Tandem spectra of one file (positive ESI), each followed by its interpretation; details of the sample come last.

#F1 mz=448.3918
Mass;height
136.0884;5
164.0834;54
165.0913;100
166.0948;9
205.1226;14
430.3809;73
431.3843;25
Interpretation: Mass differences fit H2O to 430.3809. Ranked ion formulas (unconfirmed): C27H50N3O2+ 0.47. Elutes at 6.2 min.

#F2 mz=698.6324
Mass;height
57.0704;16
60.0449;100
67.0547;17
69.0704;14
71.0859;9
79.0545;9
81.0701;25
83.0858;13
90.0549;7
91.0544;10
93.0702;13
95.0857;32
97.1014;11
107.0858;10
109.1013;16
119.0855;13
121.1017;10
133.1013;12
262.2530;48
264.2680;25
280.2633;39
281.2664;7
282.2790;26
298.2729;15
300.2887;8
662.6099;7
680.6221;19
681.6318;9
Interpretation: A weak lead: Cer 42:1;O5, C42H83NO6, [M+H]+. (p = 0.60). Elutes at 6.2 min.
Peak assignments: 680.6221: C42H82NO5+; 662.6099: C42H80NO4+; 300.2887: C18H38NO2+; 298.2729: C18H36NO2+; 282.2790: C18H36NO+; 280.2633: C18H34NO+; 264.2680: C18H34N+; 262.2530: C18H32N+; 133.1013: C10H13+; 121.1017: C9H13+; 119.0855: C9H11+; 109.1013: C8H13+; 107.0858: C8H11+; 97.1014: C7H13+; 95.0857: C7H11+; 93.0702: C7H9+; 91.0544: C7H7+; 90.0549: C3H8NO2+; 83.0858: C6H11+; 81.0701: C6H9+; 79.0545: C6H7+; 71.0859: C5H11+; 69.0704: C5H9+; 67.0547: C5H7+; 60.0449: C2H6NO+; 57.0704: C4H9+

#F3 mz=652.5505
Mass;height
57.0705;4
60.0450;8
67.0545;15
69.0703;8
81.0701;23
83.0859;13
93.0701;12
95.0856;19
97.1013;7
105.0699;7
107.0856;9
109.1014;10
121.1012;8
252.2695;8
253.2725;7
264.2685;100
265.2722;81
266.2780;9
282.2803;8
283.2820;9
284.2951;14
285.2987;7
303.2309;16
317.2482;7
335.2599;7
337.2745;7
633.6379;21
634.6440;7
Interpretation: Best ion formula, uncertain: C39H74NO6+. A better scan would help confirm this. (p = 0.76). Elutes at 6.2 min.
Peak assignments: 337.2745: C21H37O3+; 335.2599: C21H35O3+; 317.2482: C21H33O2+; 303.2309: C20H31O2+; 284.2951: C18H38NO+; 282.2803: C18H36NO+; 264.2685: C18H34N+; 252.2695: C17H34N+; 121.1012: C9H13+; 109.1014: C8H13+; 107.0856: C8H11+; 105.0699: C8H9+; 97.1013: C7H13+; 95.0856: C7H11+; 93.0701: C7H9+; 83.0859: C6H11+; 81.0701: C6H9+; 69.0703: C5H9+; 67.0545: C5H7+

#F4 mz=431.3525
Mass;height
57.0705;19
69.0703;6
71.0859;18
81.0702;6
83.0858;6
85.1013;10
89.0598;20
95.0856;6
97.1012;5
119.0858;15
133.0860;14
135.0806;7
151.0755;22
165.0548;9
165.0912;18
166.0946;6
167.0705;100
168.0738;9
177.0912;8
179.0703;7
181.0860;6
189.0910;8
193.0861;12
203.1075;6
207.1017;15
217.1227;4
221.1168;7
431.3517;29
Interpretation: Likely formula C28H46O3 ([M+H]+, ion C28H47O3+). (p = 0.75). Elutes at 6.2 min.
Peak assignments: 431.3517: precursor; 221.1168: C13H17O3+; 217.1227: C14H17O2+; 207.1017: C12H15O3+; 203.1075: C13H15O2+; 193.0861: C11H13O3+; 189.0910: C12H13O2+; 181.0860: C10H13O3+; 179.0703: C10H11O3+; 177.0912: C11H13O2+; 167.0705: C9H11O3+; 165.0912: C10H13O2+; 165.0548: C9H9O3+; 151.0755: C9H11O2+; 135.0806: C9H11O+; 119.0858: C9H11+; 97.1012: C7H13+; 95.0856: C7H11+; 85.1013: C6H13+; 83.0858: C6H11+; 81.0702: C6H9+; 71.0859: C5H11+; 69.0703: C5H9+; 57.0705: C4H9+
Possible structures for C28H46O3 [M+H]+ (probability): CC(=CCC1=C(O)C(C)=C(C)C(=O)C1=O)CCCC(C)CCCC(C)CCCC(C)C, p=0.25; CC1=C(C)C2=C(CCC(C)(CCCC(C)CCCC(C)CCCC(C)C)O2)C(=O)C1=O, p=0.19; 2-hexadecyl-2,7,8-trimethyl-3,4-dihydrochromene-5,6-dione, CCCCCCCCCCCCCCCCC1(C)CCC2=C(O1)C(C)=C(C)C(=O)C2=O, p=0.03; none of these, p=0.53

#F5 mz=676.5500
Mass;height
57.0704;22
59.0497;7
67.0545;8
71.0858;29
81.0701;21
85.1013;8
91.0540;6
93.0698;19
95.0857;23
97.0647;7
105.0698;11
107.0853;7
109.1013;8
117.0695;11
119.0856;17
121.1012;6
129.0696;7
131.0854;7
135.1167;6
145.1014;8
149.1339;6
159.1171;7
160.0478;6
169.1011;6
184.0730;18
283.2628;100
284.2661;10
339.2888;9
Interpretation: Ranked ion formulas (unconfirmed): C41H74NO6+ 0.56. The first would be C41H70O6 as [M+NH4]+. If C41H74NO6+: peaks explained: 339.2888 C21H39O3+, 283.2628 C18H35O2+, 169.1011 C13H13+, 159.1171 C12H15+, 145.1014 C11H13+, 135.1167 C10H15+, 131.0854 C10H11+, 129.0696 C10H9+, 121.1012 C9H13+, 119.0856 C9H11+, 117.0695 C9H9+, 109.1013 C8H13+, 107.0853 C8H11+, 105.0698 C8H9+, 97.0647 C6H9O+, 95.0857 C7H11+, 93.0698 C7H9+, 91.0540 C7H7+, 85.1013 C6H13+, 81.0701 C6H9+, 71.0858 C5H11+, 67.0545 C5H7+, 59.0497 C3H7O+, 57.0704 C4H9+. Elutes at 6.2 min.

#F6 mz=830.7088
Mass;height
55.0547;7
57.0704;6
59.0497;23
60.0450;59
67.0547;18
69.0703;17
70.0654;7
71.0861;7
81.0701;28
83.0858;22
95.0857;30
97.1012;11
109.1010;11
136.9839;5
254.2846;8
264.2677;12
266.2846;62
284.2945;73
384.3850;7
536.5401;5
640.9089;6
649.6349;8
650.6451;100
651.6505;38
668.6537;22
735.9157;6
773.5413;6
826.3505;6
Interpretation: A weak lead: HexCer 42:0;O3, C48H95NO9, [M+H]+. (p = 0.53). Elutes at 6.2 min.
Peak assignments: 668.6537: C42H86NO4+; 650.6451: C42H84NO3+; 536.5401: C35H70NO2+; 384.3850: C24H50NO2+; 284.2945: C18H38NO+; 266.2846: C18H36N+; 264.2677: C18H34N+; 254.2846: C17H36N+; 109.1010: C8H13+; 97.1012: C7H13+; 95.0857: C7H11+; 83.0858: C6H11+; 81.0701: C6H9+; 71.0861: C5H11+; 70.0654: C4H8N+; 69.0703: C5H9+; 67.0547: C5H7+; 60.0450: C2H6NO+; 59.0497: C3H7O+; 57.0704: C4H9+; 55.0547: C4H7+

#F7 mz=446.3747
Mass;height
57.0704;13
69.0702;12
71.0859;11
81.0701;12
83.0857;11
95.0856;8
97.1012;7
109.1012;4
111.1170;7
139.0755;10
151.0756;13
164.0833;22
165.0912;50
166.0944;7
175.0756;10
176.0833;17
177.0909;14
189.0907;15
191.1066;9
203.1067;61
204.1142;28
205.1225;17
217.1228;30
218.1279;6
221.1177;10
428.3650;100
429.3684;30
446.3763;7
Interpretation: Mass differences fit H2O to 428.3650. Ranked ion formulas (unconfirmed): C27H48N3O2+ 0.85; C25H53NO3P+ 0.13. The first would be C27H47N3O2 as [M+H]+. If C27H48N3O2+: fragment formulas: 428.3650 C27H46N3O+, 217.1228 C14H17O2+, 205.1225 C13H17O2+, 204.1142 C11H14N3O+, 203.1067 C13H15O2+, 191.1066 C12H15O2+, 189.0907 C12H13O2+, 177.0909 C11H13O2+, 175.0756 C11H11O2+, 165.0912 C10H13O2+, 151.0756 C9H11O2+, 139.0755 C8H11O2+, 111.1170 C8H15+, 109.1012 C8H13+, 97.1012 C7H13+, 95.0856 C7H11+, 83.0857 C6H11+, 81.0701 C6H9+, 71.0859 C5H11+, 69.0702 C5H9+, 57.0704 C4H9+. Elutes at 6.2 min.

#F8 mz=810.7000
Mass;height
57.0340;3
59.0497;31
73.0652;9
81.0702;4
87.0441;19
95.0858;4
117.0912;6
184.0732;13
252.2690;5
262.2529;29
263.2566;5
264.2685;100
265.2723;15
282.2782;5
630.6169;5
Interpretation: Small ions: 87.0441 C4H7O2+, 73.0652 C4H9O+, 59.0497 C3H7O+. Elutes at 6.3 min.

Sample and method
Sample origin: Homo sapiens
MS platform: Q Exactive
Run details: material: feces; extract: ethanol-water (9:1); time: day 8; method: C18 reverse phase, positive ESI, Q Exactive
